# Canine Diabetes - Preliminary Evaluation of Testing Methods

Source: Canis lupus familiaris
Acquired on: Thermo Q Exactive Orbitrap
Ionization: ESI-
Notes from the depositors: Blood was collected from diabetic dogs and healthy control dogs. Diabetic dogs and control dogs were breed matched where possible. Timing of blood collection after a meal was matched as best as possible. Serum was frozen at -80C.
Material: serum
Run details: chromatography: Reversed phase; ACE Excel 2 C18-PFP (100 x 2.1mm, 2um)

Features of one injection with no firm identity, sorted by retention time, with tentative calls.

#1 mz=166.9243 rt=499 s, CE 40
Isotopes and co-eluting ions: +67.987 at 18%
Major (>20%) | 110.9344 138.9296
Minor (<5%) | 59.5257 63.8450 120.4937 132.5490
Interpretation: Reads as inorganic or metal-containing ion. A better scan would help confirm this. Estimated probability 0.78.

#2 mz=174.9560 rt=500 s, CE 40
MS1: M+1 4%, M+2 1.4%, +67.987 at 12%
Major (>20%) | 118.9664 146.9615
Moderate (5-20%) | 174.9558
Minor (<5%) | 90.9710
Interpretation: Probably not a sample metabolite as such: calcium adduct ion, CaC3H3O6-. Estimated probability 0.89.

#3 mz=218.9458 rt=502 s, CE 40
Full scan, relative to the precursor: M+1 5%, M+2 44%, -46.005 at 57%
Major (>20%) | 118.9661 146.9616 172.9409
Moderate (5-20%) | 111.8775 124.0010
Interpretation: Reads as inorganic or metal-containing ion. Estimated probability 0.65.

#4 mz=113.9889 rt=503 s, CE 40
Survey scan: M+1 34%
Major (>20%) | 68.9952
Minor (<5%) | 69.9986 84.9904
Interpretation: [M-H]- of C2HF3O2, probably Trifluoroacetic acid, O=C(O)C(F)(F)F. Class: Carboxylic acids and derivatives. The selected precursor is its M+1 isotope peak. Estimated probability 0.77.

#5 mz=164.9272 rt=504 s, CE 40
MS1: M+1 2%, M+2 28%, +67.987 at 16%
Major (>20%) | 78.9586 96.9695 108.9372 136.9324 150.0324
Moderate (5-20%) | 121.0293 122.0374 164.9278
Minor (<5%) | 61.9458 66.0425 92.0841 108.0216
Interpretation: Reads as inorganic or metal-containing ion. Estimated probability 0.80.

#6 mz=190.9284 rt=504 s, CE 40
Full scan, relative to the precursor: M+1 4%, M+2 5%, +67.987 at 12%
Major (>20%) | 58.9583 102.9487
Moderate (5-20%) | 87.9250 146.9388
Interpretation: Reads as inorganic or metal-containing ion. Estimated probability 0.80.

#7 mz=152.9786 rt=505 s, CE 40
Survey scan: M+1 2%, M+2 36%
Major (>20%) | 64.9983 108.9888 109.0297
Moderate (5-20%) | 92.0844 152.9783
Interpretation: Reads as inorganic or metal-containing ion. A better scan would help confirm this. Estimated probability 0.77.

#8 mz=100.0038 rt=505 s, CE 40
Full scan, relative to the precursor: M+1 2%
Major (>20%) | 72.9927 [C2HO3- (loss of HCN)] 100.0036 [precursor]
Minor (<5%) | 55.0181 64.8965
Interpretation: Likely formula C3H3NO3 ([M-H]-, ion C3H2NO3-). Estimated probability 0.78.
Structure candidates for C3H3NO3 [M-H]-, most likely first: 2-cyano-2-hydroxyacetic acid, N#CC(O)C(=O)O (in silico) (0.16); 4-hydroxy-2H-1,2-oxazol-5-one, O=c1o[nH]cc1O (0.05); none of these (0.79)
